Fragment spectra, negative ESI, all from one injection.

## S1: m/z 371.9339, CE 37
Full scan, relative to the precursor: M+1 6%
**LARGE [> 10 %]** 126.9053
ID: Reads as inorganic or metal-containing ion. Confidence 0.65. Retention 0.1 min.

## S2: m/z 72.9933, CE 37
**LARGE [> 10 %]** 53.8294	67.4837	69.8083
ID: Best ion formula, uncertain: C2HO3-. May be an in-source fragment. Retention 0.2 min.

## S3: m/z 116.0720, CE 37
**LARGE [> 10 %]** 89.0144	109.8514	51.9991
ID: Composition C5H10NO2-; not identified further. Much of the strong signal is not assigned to this ion. The spectrum may be mixed. Retention 0.4 min.

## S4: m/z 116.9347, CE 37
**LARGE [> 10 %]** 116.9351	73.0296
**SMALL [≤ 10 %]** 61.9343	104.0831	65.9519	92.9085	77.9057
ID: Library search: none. Formula: undetermined. Retention 0.7 min.

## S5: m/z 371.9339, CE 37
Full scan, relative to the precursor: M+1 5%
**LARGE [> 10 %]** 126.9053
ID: Reads as inorganic or metal-containing ion. Confidence 0.65. Retention 0.9 min.

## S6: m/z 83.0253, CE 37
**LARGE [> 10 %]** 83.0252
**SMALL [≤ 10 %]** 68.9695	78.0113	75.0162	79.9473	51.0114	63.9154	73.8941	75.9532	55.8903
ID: Best ion formula, uncertain: C3H3N2O-. Retention 1.0 min.

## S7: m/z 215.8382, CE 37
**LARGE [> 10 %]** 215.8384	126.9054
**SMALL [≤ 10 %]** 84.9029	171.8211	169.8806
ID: Reads as inorganic or metal-containing ion. Confidence 0.65. Retention 1.0 min.

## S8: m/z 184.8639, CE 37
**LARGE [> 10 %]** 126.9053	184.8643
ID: Reads as inorganic or metal-containing ion. Confidence 0.65. Retention 1.1 min.

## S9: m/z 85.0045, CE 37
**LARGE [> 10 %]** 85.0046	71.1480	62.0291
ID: Composition C2HN2O2-; not identified further. This scan alone may not settle the call. Retention 1.1 min.

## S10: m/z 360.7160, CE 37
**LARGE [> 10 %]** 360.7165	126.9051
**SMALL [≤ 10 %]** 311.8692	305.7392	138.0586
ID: Reads as inorganic or metal-containing ion. Confidence 0.65. Retention 1.1 min.

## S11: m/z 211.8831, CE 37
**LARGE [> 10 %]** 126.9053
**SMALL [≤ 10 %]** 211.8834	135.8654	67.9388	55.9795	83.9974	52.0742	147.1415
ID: Reads as inorganic or metal-containing ion. Confidence 0.65. Retention 1.2 min.

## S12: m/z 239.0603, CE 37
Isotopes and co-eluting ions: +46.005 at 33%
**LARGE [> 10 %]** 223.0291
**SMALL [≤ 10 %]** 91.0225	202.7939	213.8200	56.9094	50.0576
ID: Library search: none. Tentative formulas, best first: C8H15O6S-, score 0.49. Retention 1.4 min.

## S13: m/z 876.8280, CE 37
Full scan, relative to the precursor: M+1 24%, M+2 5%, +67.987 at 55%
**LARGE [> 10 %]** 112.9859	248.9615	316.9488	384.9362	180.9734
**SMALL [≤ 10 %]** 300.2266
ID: Reads as salt cluster ion (C13H13O26Na11K-). Confidence 0.57. Retention 1.8 min.

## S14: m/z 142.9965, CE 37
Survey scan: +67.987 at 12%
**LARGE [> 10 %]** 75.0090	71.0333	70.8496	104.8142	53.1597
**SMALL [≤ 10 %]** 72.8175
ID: Best ion formula, uncertain: C3H4NaO5-. This ion alone may not settle the call. Confidence 0.75. Retention 2.0 min.
Annotated peaks: 75.0090 C2H3O3-

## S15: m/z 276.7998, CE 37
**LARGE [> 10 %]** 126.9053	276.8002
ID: Reads as inorganic or metal-containing ion. Confidence 0.65. Retention 2.0 min.

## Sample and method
Source: Mus musculus
Mass spectrometer: Thermo Q Exactive Plus Orbitrap
Preparation in this study: Hepatocytes extracted on dry ice with 80:20 methanol:water, dried, reconstituted in acetonitrile:methanol:water; mixed mode HILICpak VT50 2D column, Q Exactive Plus, negative ESI, full MS 65-975 m/z.
Sample: genotype: GLS2 knockout; time: 60 min after glutamine; material: primary hepatocytes; treatment: 5 mM glutamine resupply after glutamine-free medium; chromatography: Other; HILICpak VT50 2D column (150 mm x 2.0 mm, 5 µm particle size, Shodex, Japan)
Title: GLS2KO vs WT mouse hepatocytes
Accession: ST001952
